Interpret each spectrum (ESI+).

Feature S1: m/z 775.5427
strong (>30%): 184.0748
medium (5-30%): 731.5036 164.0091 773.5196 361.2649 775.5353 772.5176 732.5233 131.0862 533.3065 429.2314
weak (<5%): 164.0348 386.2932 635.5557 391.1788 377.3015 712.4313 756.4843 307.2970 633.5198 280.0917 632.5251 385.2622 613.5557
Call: Ion formula probably C45H77NO7P+. The selected precursor is its M+1 isotope peak. Confidence 0.83. Observed at 779 s.

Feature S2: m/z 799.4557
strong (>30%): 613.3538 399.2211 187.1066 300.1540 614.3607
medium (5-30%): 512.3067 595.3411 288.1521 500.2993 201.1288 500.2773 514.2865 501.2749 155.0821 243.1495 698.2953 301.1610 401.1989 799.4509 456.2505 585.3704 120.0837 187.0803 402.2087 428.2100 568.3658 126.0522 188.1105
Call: Ion formula probably C35H61N10O11+. The selected precursor is its M+2 isotope peak. Confidence 0.56. Observed at 218 s.

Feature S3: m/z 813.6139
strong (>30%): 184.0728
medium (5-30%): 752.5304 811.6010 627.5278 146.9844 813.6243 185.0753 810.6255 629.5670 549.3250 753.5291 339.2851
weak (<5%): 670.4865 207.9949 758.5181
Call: Tentatively the lipid PC 38:3 (C46H86NO8P, [M+H]+). The selected precursor is its M+1 isotope peak. Confidence 0.64. Observed at 692 s.

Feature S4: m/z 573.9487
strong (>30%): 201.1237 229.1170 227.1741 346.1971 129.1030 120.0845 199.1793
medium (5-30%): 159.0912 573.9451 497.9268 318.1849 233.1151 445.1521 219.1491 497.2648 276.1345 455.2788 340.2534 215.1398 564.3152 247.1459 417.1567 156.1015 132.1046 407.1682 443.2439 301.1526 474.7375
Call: Small ions: 159.0912 C10H11N2+, 129.1030 C6H13N2O+. Observed at 239 s.

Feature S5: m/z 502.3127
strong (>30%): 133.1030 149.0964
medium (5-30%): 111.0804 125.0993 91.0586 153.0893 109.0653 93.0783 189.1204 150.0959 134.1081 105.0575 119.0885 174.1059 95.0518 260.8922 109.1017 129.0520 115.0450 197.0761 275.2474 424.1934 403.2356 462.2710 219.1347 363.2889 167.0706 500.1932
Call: Ion formula probably C29H44NO6+. This scan alone may not settle the call. Much of the strong signal is not assigned to this ion. Observed at 479 s.

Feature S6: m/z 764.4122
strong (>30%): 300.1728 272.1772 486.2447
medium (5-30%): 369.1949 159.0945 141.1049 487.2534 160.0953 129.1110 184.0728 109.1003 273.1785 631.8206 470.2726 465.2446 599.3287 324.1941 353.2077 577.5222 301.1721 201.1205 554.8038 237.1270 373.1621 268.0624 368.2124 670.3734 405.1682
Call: Ion formula probably C43H54N7O6+. Confidence 0.58. Observed at 315 s.
Peaks: 599.3287 C40H43N2O3+ (C3H11N5O3 lost); 487.2534 C25H35N4O6+; 470.2726 C20H36N7O6+; 369.1949 C25H25N2O+; 368.2124 C25H26N3+; 300.1728 C22H22N+; 272.1772 C18H24O2+•; 237.1270 C17H17O+; 184.0728 C9H12O4+•; 109.1003 C8H13+
Structure candidates for C43H53N7O6 [M+H]+, most likely first: CCC(C)C(NC(=O)C(N)Cc1c[nH]c2ccccc12)C(=O)NC(Cc1c[nH]c2ccccc12)C(=O)NC(CC(C)C)C(=O)NC(Cc1ccccc1)C(=O)O (in silico): 0.08; CC(C)CC(NC(=O)C(CC(C)C)NC(=O)C(Cc1c[nH]c2ccccc12)NC(=O)C(Cc1ccccc1)NC(=O)C(N)Cc1c[nH]c2ccccc12)C(=O)O: 0.08; other: 0.84

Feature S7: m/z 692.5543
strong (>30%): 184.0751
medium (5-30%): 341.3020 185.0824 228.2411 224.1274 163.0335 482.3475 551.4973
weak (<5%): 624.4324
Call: Probably LPC 30:0, C38H78NO7P, as [M+H]+. Confidence 0.82. Observed at 582 s.
Peaks: 224.1274 C12H18NO3+; 185.0824 C12H11NO+•; 184.0751 C12H10NO+

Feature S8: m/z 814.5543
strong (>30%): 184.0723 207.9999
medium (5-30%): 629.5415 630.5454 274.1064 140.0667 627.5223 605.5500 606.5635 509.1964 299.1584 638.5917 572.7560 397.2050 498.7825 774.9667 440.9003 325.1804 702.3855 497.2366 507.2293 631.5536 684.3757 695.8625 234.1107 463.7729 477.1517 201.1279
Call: Ion formula probably C42H82NNaO10P+. Confidence 0.56. Observed at 349 s.
Peaks: 507.2293 C21H41NaO10P+; 325.1804 C21H25O3+; 274.1064 C15H16NO4+; 234.1107 C11H17NNaO3+; 201.1279 C14H17O+

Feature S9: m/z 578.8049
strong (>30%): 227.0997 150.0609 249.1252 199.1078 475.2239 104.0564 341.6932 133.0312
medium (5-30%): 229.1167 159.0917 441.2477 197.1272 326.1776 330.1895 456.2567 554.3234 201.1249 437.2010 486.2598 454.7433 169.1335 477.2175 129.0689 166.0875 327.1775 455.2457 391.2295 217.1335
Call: Small ions: 169.1335 C9H17N2O+, 159.0917 C10H11N2+, 129.0689 C10H9+. Observed at 255 s.

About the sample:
Sample origin: Homo sapiens
MS platform: maXis
This injection: material: sputum; extract: ethyl acetate and methanol; method: Bruker maXis Impact II, C18 reversed-phase LC-MS/MS; clinical group: cystic fibrosis
Title: Longitudinal CF Sputum Samples
Tags: Cystic Fibrosis
